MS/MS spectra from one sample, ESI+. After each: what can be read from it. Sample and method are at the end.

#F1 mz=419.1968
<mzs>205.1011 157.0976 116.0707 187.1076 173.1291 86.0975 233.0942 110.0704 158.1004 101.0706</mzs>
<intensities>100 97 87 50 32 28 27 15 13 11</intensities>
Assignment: Tentative composition C17H31N4O6S+. Confidence 0.59. Eluted at 3.1 min.
Possible structures for C17H30N4O6S [M+H]+ (probability): CSCCC(NC(=O)C(N)C(C)O)C(=O)NC(C)C(=O)N1CCCC1C(=O)O (in silico) 11%; other 89%
Annotated peaks: m/z 187.1076 C8H15N2O3+; m/z 173.1291 C8H17N2O2+; m/z 157.0976 C7H13N2O2+; m/z 116.0707 C5H10NO2+; m/z 101.0706 C4H9N2O+; m/z 86.0975 C5H12N+

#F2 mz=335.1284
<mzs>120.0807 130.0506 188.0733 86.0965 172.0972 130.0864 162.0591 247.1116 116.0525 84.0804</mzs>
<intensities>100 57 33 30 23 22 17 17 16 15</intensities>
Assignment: Fragments with one fitting formula: 130.0506 C5H8NO3+, 120.0807 C8H10N+, 86.0965 C5H12N+, 84.0804 C5H10N+. Commonly read as 120.0807 (phenylalanine immonium), 86.0965 (leucine or isoleucine immonium), though other structures fit. Ranked ion formulas (unconfirmed): C13H23N2O6S+, score 0.14. Eluted at 3.4 min.

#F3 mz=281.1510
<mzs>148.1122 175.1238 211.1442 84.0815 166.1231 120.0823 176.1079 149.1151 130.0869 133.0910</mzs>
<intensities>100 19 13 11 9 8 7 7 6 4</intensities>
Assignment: Fragments with one fitting formula: 166.1231 C10H16NO+, 148.1122 C10H14N+, 130.0869 C6H12NO2+, 84.0815 C5H10N+. Ranked ion formulas (unconfirmed): C14H21N2O4+, score 0.15. Eluted at 3.3 min.

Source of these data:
Organism or sample type: Kyphosus
Mass spectrometer: maXis
Extract: 50% MeOH/H2O
Material: gut digesta
Method: polar C18, ESI positive, DDA, maXis HD
Gut section: midgut 4
Title: Fishgut Samples from Kona June 2019
